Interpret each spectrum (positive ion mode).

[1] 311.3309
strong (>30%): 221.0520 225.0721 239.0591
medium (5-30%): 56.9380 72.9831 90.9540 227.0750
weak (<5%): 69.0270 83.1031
Reads as siloxane background ion. This scan alone may not settle the call. Observed at 3417 s.

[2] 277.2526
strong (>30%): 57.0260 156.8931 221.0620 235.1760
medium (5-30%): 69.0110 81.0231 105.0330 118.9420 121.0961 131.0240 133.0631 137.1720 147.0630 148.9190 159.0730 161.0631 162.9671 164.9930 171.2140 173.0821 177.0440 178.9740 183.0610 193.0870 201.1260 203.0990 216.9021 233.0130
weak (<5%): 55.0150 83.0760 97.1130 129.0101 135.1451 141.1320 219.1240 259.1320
Tentative composition C19H33O+. Much of the strong signal is not assigned to this ion. Observed at 3416 s.

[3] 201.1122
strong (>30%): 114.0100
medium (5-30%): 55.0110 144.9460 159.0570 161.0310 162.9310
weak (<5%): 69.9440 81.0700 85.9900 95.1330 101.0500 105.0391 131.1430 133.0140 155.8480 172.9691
Tentative composition C10H17O4+. This ion alone may not settle the call. Much of the strong signal is not assigned to this ion. Observed at 3417 s.

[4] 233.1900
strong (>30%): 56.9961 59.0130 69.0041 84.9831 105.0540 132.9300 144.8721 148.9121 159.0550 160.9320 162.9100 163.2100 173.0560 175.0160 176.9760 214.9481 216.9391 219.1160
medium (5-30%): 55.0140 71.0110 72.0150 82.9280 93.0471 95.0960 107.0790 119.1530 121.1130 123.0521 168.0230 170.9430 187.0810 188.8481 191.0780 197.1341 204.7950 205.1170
Tentative composition C16H25O+. Much of the strong signal is not assigned to this ion. Observed at 3417 s.

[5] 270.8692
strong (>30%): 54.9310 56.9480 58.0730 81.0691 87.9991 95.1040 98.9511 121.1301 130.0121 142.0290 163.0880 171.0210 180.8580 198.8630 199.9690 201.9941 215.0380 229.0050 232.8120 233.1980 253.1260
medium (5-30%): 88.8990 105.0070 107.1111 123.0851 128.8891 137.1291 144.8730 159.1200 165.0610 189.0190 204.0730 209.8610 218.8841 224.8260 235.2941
Losses from the precursor: C2H6O to 224.8260. Observed at 3416 s.

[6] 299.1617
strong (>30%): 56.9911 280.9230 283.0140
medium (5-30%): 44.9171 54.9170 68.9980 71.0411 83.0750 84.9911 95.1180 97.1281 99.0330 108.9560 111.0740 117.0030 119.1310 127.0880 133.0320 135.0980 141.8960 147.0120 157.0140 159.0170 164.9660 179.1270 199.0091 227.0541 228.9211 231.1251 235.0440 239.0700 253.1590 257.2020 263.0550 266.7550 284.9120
Tentative composition C17H24NaO3+. This ion alone may not settle the call. Observed at 3417 s.

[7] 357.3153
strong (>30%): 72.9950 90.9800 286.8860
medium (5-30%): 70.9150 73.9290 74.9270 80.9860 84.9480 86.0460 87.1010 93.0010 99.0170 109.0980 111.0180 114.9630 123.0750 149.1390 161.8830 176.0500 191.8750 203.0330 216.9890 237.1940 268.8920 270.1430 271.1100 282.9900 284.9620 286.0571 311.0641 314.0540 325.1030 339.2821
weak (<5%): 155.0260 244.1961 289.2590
No annotation. Observed at 3416 s.

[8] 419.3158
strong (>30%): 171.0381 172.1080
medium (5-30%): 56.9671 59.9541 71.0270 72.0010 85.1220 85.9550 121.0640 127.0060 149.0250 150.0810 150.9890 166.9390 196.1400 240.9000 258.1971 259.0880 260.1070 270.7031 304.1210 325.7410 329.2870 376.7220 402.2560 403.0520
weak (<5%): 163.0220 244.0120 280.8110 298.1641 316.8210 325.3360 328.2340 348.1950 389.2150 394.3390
Tentative composition C26H43O4+. Much of the strong signal is not assigned to this ion. Observed at 3416 s.

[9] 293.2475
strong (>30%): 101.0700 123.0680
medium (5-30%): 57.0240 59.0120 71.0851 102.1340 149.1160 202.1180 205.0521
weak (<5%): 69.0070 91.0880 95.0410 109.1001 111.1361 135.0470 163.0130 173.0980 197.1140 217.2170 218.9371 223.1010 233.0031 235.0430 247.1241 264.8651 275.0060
Tentative composition C19H33O2+. This scan alone may not settle the call. Much of the strong signal is not assigned to this ion. Observed at 3416 s.

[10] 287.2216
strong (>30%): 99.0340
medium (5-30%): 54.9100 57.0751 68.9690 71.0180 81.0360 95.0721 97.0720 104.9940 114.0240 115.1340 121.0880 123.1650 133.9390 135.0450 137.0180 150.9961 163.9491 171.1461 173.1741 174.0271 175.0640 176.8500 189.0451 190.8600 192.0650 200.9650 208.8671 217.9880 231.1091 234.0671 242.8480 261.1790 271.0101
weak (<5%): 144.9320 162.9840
Tentative composition C16H31O4+. Much of the strong signal is not assigned to this ion. Observed at 3418 s.

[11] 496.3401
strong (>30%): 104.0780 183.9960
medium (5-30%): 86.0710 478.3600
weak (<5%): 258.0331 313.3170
Tentative composition C24H51NO7P+. This scan alone may not settle the call. Observed at 3417 s.

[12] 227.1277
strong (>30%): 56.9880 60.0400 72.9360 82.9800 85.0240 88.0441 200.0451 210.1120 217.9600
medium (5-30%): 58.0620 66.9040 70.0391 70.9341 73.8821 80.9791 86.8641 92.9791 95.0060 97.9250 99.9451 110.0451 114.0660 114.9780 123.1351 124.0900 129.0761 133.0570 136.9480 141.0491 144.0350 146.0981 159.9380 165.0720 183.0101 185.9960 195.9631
Tentative composition C12H19O4+. Much of the strong signal is not assigned to this ion. Observed at 3417 s.

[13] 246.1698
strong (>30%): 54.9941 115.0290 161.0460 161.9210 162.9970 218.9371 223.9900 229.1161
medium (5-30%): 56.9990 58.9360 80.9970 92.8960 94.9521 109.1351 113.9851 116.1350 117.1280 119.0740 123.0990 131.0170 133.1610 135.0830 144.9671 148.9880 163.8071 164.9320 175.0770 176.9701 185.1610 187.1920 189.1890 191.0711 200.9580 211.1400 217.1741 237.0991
Tentative composition C12H24NO4+. Much of the strong signal is not assigned to this ion. Observed at 3416 s.

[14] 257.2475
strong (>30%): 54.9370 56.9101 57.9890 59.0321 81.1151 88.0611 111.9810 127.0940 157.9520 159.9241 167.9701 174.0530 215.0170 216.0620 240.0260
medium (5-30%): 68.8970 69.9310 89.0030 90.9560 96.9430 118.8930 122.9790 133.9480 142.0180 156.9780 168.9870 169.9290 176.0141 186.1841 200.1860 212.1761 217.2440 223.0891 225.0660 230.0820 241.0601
Tentative composition C16H33O2+. Much of the strong signal is not assigned to this ion. Observed at 3418 s.

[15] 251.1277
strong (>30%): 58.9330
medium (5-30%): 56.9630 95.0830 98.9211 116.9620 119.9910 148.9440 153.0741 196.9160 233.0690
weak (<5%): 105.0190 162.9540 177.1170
Composition C14H19O4+; not identified further. This scan alone may not settle the call. Much of the strong signal is not assigned to this ion. Observed at 3417 s.

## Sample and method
Organism: Homo sapiens
MS platform: Orbitrap Eclipse
Preparation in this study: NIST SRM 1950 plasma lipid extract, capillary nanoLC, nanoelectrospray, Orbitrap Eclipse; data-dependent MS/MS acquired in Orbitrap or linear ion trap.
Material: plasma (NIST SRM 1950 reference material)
Method: MS/MS in quadrupole linear ion trap
Data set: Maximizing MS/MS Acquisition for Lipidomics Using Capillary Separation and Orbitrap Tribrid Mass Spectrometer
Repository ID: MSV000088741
